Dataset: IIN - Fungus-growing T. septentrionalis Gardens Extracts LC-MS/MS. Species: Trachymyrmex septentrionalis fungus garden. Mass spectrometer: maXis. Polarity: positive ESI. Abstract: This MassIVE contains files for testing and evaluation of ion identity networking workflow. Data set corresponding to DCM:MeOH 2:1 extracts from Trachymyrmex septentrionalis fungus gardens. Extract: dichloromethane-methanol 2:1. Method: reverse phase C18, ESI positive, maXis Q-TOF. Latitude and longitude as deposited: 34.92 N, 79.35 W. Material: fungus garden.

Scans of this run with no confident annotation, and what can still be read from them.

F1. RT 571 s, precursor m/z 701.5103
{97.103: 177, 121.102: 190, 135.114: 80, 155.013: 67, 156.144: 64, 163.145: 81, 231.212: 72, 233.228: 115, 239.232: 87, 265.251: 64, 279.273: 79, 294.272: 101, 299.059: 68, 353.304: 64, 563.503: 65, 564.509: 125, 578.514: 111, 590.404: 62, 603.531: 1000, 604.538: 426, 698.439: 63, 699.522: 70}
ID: C39H74O8P+; most likely C39H73O8P as [M+H]+. No structure assigned. Class: Glycerophospholipids.
Peaks:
  121.102: C9H13+
  231.212: C17H27+
  233.228: C17H29+
  265.251: C18H33O+
  353.304: C22H41O3+
  563.503: C36H67O4+
  603.531: C39H71O4+ loss of H3PO4

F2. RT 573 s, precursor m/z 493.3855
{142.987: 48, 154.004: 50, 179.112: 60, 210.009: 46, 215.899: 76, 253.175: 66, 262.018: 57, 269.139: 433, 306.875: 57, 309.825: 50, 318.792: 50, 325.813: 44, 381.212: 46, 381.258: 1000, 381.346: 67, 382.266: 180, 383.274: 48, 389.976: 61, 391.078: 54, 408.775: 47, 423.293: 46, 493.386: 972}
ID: C28H54NaO5+; most likely C28H54O5 as [M+Na]+. No structure assigned. This scan alone may not settle the call.
Chance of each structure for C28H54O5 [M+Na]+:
  2-ethylhexyl 6-[6-(2-ethylhexoxy)-6-oxohexoxy]hexanoate, CCCCC(CC)COC(=O)CCCCCOCCCCCC(=O)OCC(CC)CCCC: 17%
  other: 83%
Peaks:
  253.175: C13H26NaO3+
  381.258: C20H38NaO5+
  383.274: C20H40NaO5+
  493.386: C28H54NaO5+ (precursor)

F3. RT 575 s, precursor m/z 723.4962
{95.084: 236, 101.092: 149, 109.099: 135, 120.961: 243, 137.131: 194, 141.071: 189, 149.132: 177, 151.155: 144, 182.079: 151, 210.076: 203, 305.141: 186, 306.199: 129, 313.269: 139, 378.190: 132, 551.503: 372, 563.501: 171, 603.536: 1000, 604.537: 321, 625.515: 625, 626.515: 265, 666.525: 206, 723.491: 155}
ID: Tentatively the lipid PA 36:2 (C39H73O8P, [M+Na]+). This ion alone may not settle the call.
Peaks:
  141.071: C11H9+
  149.132: C11H17+
  603.536: C37H72NaO4+
  625.515: C39H70NaO4+ loss of H3PO4
  723.491: C39H73NaO8P+ (precursor)

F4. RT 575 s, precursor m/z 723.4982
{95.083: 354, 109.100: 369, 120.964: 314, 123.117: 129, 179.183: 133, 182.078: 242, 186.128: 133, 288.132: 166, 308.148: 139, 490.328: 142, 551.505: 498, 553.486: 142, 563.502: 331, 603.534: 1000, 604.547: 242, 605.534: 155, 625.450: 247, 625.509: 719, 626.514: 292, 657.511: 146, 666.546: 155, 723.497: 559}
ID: Ion formula probably C39H73NaO8P+. This ion alone may not settle the call.

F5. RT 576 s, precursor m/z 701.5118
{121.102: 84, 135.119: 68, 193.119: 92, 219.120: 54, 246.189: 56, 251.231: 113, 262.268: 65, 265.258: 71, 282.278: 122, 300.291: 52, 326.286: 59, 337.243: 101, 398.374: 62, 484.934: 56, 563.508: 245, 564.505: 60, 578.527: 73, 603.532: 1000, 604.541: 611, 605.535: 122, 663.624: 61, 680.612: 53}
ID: C39H74O8P+; most likely C39H73O8P as [M+H]+. No structure assigned. Class: Glycerophospholipids.
Peaks:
  121.102: C9H13+
  603.532: C39H71O4+ loss of H3PO4

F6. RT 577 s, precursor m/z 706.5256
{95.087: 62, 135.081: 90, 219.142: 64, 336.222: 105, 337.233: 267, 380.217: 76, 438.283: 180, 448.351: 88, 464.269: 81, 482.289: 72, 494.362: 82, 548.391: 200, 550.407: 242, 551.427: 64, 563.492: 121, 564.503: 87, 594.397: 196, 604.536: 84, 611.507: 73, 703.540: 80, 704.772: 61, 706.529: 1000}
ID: Low-mass fragments fit 95.087 C7H11+.

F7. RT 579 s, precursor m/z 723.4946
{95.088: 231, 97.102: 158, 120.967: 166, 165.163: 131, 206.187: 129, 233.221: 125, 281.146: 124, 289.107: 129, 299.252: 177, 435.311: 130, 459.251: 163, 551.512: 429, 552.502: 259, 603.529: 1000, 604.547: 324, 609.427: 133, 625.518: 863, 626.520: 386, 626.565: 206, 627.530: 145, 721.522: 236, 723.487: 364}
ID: Probably PA 36:2, C39H73O8P, as [M+Na]+.
Peaks:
  97.102: C7H13+
  165.163: C12H21+
  289.107: C16H17O5+
  551.512: C37H68NaO+
  603.529: C37H72NaO4+
  625.518: C39H70NaO4+ loss of H3PO4
  627.530: C39H72NaO4+ loss of HO4P
  723.487: C39H73NaO8P+ (precursor)

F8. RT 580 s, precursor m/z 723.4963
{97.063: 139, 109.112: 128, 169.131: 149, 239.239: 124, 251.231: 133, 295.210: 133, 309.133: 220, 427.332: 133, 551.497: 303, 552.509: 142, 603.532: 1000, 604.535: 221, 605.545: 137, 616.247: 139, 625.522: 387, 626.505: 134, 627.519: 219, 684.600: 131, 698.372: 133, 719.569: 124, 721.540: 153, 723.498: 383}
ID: Ion formula probably C39H73NaO8P+. This scan alone may not settle the call.

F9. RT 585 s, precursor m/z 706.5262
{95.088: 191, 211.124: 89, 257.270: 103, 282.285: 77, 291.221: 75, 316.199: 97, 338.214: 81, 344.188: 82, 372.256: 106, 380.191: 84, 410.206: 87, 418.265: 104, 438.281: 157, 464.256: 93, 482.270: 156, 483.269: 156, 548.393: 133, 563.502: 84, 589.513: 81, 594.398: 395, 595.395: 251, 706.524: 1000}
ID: Unknown.

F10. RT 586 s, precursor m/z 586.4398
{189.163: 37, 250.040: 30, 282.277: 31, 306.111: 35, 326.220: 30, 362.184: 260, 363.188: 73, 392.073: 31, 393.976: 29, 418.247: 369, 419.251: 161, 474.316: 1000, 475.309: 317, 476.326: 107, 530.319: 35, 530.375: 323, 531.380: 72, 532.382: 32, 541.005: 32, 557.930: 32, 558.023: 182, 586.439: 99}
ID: C36H61NO3P+; most likely C36H60NO3P as [M+H]+. No structure assigned. Class: Benzene and substituted derivatives.
Chance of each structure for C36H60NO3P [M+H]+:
  CCCCN(CCCC)P(=O)(Oc1ccc(C(C)(C)C)cc1C(C)(C)C)Oc1ccc(C(C)(C)C)cc1C(C)(C)C (in silico): 11%
  CC(C)(C)c1cc(C(C)(C)C)c(OP(N)(=O)Oc2c(C(C)(C)C)cc(C(C)(C)C)cc2C(C)(C)C)c(C(C)(C)C)c1 (in silico): 3%
  other: 86%
Peaks:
  418.247: C24H37NO3P+
  474.316: C28H45NO3P+
  476.326: C28H47NO3P+
  530.375: C32H53NO3P+ loss of C4H8
  586.439: C36H61NO3P+ (precursor)

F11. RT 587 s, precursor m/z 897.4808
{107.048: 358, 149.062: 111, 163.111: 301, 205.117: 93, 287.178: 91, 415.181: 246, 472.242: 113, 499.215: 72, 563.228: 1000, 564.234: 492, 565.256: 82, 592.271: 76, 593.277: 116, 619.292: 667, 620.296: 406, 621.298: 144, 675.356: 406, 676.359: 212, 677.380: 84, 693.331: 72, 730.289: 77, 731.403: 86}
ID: Ion formula probably C53H69O12+.
Chance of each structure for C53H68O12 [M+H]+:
  CC(C)(C)c1cc(CCC(=O)OCC(COC(=O)CCc2ccc(O)cc2)(COC(=O)CCc2ccc(O)cc2)COC(=O)CCc2cc(C(C)(C)C)c(O)c(C(C)(C)C)c2)ccc1O (in silico): 14%
  other: 86%
Peaks:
  163.111: C11H15O+
  287.178: C22H23+
  415.181: C16H31O12+
  563.228: C32H35O9+
  565.256: C36H37O6+
  593.277: C34H41O9+
  619.292: C36H43O9+
  675.356: C40H51O9+
  677.380: C44H53O6+
  693.331: C39H49O11+
  731.403: C40H59O12+

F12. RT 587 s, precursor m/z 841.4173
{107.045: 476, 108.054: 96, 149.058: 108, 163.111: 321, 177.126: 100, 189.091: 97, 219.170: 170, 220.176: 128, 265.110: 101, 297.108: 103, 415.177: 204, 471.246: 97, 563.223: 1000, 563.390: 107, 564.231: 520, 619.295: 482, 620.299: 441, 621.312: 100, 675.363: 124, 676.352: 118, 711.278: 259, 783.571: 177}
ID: Tentatively CC(C)(C)c1cc(CCC(=O)OCC(COC(=O)CCc2ccc(O)cc2)(COC(=O)CCc2ccc(O)cc2)COC(=O)CCc2ccc(O)cc2)cc(C(C)(C)C)c1O (C49H60O12, [M+H]+). Class: Carboxylic acids and derivatives. This scan alone may not settle the call.
Chance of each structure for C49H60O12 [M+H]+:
  CC(C)(C)c1cc(CCC(=O)OCC(COC(=O)CCc2ccc(O)cc2)(COC(=O)CCc2ccc(O)cc2)COC(=O)CCc2ccc(O)cc2)cc(C(C)(C)C)c1O: 57%
  other: 43%
Peaks:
  149.058: C9H9O2+
  163.111: C11H15O+
  177.126: C12H17O+
  189.091: C12H13O2+
  471.246: C20H39O12+
  563.223: C32H35O9+
  619.295: C36H43O9+
  675.363: C44H51O6+
  711.278: C41H43O11+

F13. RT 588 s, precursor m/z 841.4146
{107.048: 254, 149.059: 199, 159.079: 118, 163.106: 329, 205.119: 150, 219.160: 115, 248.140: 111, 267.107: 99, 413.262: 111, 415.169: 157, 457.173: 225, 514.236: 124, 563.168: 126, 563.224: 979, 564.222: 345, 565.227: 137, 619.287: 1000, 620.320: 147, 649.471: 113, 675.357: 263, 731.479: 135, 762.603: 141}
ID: Tentatively CC(C)(C)c1cc(CCC(=O)OCC(COC(=O)CCc2ccc(O)cc2)(COC(=O)CCc2ccc(O)cc2)COC(=O)CCc2ccc(O)cc2)cc(C(C)(C)C)c1O (C49H60O12, [M+H]+). Class: Carboxylic acids and derivatives. This scan alone may not settle the call.
Chance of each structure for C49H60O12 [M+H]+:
  CC(C)(C)c1cc(CCC(=O)OCC(COC(=O)CCc2ccc(O)cc2)(COC(=O)CCc2ccc(O)cc2)COC(=O)CCc2ccc(O)cc2)cc(C(C)(C)C)c1O: 59%
  other: 41%
Peaks:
  107.048: C7H7O+
  149.059: C9H9O2+
  159.079: C11H11O+
  219.160: C11H23O4+
  267.107: C10H19O8+
  415.169: C30H23O2+
  457.173: C21H29O11+
  563.224: C32H35O9+
  619.287: C36H43O9+
  675.357: C40H51O9+

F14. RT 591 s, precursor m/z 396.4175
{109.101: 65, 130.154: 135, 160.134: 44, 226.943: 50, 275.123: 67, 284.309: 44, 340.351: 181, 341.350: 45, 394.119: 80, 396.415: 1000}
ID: Low-mass fragments fit 160.134 C8H18NO2+, 109.101 C8H13+.

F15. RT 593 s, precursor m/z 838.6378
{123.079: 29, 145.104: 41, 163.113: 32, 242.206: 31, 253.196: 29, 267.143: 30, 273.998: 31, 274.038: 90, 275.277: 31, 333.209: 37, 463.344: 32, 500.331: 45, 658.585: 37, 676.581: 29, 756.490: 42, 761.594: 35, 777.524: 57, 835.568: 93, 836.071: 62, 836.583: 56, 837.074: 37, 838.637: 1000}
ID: Ion formula probably C46H89NNaO10+. This ion alone may not settle the call.

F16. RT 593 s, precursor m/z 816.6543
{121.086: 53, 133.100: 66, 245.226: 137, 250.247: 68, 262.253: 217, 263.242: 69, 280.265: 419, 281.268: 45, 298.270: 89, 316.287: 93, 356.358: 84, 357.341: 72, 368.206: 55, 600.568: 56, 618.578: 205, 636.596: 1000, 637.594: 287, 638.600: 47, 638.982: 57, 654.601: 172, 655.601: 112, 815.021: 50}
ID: Tentatively the lipid HexCer 40:1;O4 (C46H89NO10, [M+H]+).
Peaks:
  121.086: C5H13O3+
  245.226: C18H29+
  262.253: C18H32N+
  280.265: C18H34NO+
  368.206: C19H30NO6+
  618.578: C40H76NO3+
  636.596: C40H78NO4+
  637.594: C44H77O2+
  654.601: C40H80NO5+
  655.601: C44H79O3+

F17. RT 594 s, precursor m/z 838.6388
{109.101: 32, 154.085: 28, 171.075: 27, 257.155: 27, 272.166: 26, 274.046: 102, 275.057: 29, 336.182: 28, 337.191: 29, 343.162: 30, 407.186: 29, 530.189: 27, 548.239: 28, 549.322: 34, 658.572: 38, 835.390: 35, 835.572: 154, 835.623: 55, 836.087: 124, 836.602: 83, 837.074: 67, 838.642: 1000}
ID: Ion formula probably C46H89NNaO10+. This ion alone may not settle the call.

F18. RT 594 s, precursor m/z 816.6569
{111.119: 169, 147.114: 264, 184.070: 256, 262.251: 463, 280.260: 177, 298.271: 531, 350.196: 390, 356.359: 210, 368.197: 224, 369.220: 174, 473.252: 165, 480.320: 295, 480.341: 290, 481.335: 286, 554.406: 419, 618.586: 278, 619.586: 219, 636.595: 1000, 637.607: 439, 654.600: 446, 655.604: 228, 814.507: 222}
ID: Probably HexCer 40:1;O4, C46H89NO10, as [M+H]+.
Peaks:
  262.251: C18H32N+
  350.196: C19H28NO5+
  369.220: C27H29O+
  480.320: C23H46NO9+
  481.335: C24H49O9+
  618.586: C40H76NO3+
  636.595: C40H78NO4+
  637.607: C41H81O4+
  654.600: C40H80NO5+
  655.604: C44H79O3+

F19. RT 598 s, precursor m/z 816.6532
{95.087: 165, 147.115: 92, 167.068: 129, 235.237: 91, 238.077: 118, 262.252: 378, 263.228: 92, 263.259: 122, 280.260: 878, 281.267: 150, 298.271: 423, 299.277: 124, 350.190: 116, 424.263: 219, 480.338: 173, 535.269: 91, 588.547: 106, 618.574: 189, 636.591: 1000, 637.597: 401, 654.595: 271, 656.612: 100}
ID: C46H90NO10+; most likely C46H89NO10 as [M+H]+. No structure assigned.
Peaks:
  95.087: C7H11+
  262.252: C18H32N+
  636.591: C40H78NO4+

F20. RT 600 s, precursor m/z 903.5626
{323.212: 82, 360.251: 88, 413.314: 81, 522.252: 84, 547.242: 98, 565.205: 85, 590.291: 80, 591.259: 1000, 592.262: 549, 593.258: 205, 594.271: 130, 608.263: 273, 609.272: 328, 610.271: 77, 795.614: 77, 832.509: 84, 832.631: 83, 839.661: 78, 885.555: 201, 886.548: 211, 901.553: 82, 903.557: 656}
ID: Ion formula probably C55H75N4O7+. Class: Tetrapyrroles and derivatives.
Peaks:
  323.212: C21H27N2O+
  547.242: C31H35N2O7+
  565.205: C32H29N4O6+
  590.291: C38H40NO5+
  591.259: C35H35N4O5+
  608.263: C37H38NO7+
  609.272: C35H37N4O6+
  885.555: C55H73N4O6+ loss of H2O

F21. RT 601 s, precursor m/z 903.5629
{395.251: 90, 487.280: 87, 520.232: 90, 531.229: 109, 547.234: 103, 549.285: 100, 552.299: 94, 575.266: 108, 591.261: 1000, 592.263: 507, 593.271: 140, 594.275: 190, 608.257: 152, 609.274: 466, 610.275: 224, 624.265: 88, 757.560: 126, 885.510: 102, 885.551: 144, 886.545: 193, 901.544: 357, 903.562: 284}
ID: Ion formula probably C55H75N4O7+. Class: Tetrapyrroles and derivatives.
Peaks:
  520.232: C30H34NO7+
  531.229: C34H31N2O4+
  547.234: C33H31N4O4+
  575.266: C35H35N4O4+
  591.261: C35H35N4O5+
  593.271: C35H37N4O5+
  609.274: C35H37N4O6+
  624.265: C36H38N3O7+
  885.551: C55H73N4O6+ loss of H2O
  903.562: C55H75N4O7+ (precursor)

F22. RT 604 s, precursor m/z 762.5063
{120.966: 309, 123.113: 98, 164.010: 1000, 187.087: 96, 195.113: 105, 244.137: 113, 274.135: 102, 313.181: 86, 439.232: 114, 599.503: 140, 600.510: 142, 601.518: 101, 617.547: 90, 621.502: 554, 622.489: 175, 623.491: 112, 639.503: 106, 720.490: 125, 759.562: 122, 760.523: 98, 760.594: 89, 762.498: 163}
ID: Ion formula probably C41H74NNaO8P+.
Peaks:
  313.181: C20H25O3+
  622.489: C35H70NNaO4P+
  720.490: C39H72NNaO7P+ loss of C2H2O
  762.498: C41H74NNaO8P+ (precursor)
